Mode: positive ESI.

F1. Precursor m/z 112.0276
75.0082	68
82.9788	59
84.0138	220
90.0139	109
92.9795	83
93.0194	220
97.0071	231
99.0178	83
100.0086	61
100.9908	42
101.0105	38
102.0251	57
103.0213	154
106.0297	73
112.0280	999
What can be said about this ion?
Fragments with one fitting formula: 99.0178 C3H3N2O2+. No confident formula. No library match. Eluted at 92 s.

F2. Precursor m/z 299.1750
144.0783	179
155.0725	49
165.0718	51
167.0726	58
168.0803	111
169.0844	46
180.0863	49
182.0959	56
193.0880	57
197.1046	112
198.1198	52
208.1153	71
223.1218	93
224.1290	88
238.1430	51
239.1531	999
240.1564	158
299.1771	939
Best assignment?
Losses from the precursor: C2H4O2 to 239.1531. Candidate ion formulas, none certain: C18H23N2O2+ (score 0.52, explains 48%). If right, neutral C18H22N2O2, [M+H]+. If C18H23N2O2+: peaks explained: 239.1531 C16H19N2+, 223.1218 C15H15N2+, 182.0959 C13H12N+, 168.0803 C12H10N+. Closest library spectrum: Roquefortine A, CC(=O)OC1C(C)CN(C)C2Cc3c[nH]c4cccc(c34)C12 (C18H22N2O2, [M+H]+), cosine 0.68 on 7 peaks; too weak to name it. Eluted at 182 s.

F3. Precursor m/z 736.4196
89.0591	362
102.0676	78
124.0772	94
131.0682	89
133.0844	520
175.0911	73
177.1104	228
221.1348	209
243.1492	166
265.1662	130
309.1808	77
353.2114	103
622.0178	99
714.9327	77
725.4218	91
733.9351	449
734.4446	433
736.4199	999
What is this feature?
Fragments with one fitting formula: 89.0591 C4H9O2+. Often a marker: 89.0591 (polyethylene glycol unit); isomers are possible. No confident formula. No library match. Eluted at 227 s.

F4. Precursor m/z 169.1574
81.0693	107 C6H9+ (loss of C5H12O)
83.0837	454
84.0940	71
85.0627	46
87.0786	171
93.0680	84
95.0848	668 C7H11+ (loss of C4H10O)
97.1015	39 C7H13+ (loss of C4H8O)
100.0824	55
109.0991	208
111.1157	84 C8H15+ (loss of C3H6O)
113.0938	59
131.0039	52
149.0114	46
149.1284	46
151.1469	691 C11H19+ (loss of H2O)
152.1471	141
169.1577	999 precursor
Best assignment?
Tentative composition C11H21O+. May be an in-source fragment. Eluted at 242 s.

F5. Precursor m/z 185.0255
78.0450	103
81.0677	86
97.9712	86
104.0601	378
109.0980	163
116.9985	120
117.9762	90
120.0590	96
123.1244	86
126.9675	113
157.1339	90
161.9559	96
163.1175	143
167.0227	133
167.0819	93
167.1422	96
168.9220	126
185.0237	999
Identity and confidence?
No confident formula. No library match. Eluted at 246 s.

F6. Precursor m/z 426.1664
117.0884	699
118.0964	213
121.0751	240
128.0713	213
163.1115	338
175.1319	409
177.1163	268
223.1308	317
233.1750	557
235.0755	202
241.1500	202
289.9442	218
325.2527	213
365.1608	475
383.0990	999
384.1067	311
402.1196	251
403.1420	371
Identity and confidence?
Fragments with one fitting formula: 128.0713 C6H10NO2+, 121.0751 C7H9N2+, 118.0964 C4H12N3O+. No confident formula. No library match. Eluted at 247 s.

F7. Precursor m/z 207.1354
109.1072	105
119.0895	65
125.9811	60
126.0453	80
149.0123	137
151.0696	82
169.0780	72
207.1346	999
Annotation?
Ion formula C11H20NaO2+; adduct and structure open. Another ion of the same compound would help confirm this. Eluted at 247 s.

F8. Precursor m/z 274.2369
81.0686	58
122.0947	148
125.0973	62
146.9742	58
150.0161	58
150.0871	159
151.1479	69
199.1296	60
216.1439	62
228.2351	215
230.1266	74
238.2141	62
239.1573	55
247.0192	90
255.1384	58
256.1563	83
256.2274	999 C15H30NO2+ (loss of H2O)
257.2291	281
What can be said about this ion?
C15H32NO3+; most likely C15H31NO3 as [M+H]+. No structure assigned. Eluted at 250 s.
Structure candidates for C15H31NO3 [M+H]+, most likely first: CCCCCCCCCCCNC(C(=O)O)C(C)O: 0.27; not listed: 0.73

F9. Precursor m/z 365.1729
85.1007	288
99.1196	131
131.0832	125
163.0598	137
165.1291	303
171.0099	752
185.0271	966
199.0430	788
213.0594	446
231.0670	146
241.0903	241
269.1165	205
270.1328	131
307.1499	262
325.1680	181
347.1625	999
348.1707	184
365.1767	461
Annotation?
Losses from the precursor: H2O to 347.1625. Fragments with one fitting formula: 85.1007 C6H13+. No confident formula. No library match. Eluted at 267 s.

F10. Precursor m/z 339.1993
85.1015	304 C6H13+
97.1008	166 C7H13+
104.0629	219
129.0673	136
131.0829	191
145.1022	108
147.1159	89 C11H15+ (loss of C8H16O3S)
151.0203	91 C8H7OS+ (loss of C11H24O2)
159.0881	97
171.0116	681 C7H7O3S+ (loss of C12H24)
181.0331	102
185.0261	999 C8H9O3S+ (loss of C11H22)
194.2457	166
199.0395	174
213.0504	116
231.0678	97
251.1572	100
290.0714	91
Which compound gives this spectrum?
Tentative composition C19H31O3S+. Eluted at 274 s.

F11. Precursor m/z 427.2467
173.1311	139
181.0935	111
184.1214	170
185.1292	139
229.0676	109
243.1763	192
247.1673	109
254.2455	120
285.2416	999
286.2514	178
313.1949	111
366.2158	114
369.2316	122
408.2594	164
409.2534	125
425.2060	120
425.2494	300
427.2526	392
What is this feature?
No confident formula. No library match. Eluted at 318 s.

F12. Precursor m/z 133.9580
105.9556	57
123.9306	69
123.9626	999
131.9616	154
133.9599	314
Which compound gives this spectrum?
Likely inorganic or metal-containing ion. Eluted at 535 s.

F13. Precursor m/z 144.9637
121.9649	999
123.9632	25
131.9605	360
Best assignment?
Likely inorganic or metal-containing ion. Eluted at 630 s.

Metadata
Organism: Homo sapiens
Instrument: maXis impact HD
Study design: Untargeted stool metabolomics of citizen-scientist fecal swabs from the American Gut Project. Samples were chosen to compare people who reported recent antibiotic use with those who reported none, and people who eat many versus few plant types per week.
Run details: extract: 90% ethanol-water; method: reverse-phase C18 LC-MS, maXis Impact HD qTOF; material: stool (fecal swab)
Study: American Gut Phase 1 - Metabolomics
Tags: human, stool, fecal, metabolome
Accession: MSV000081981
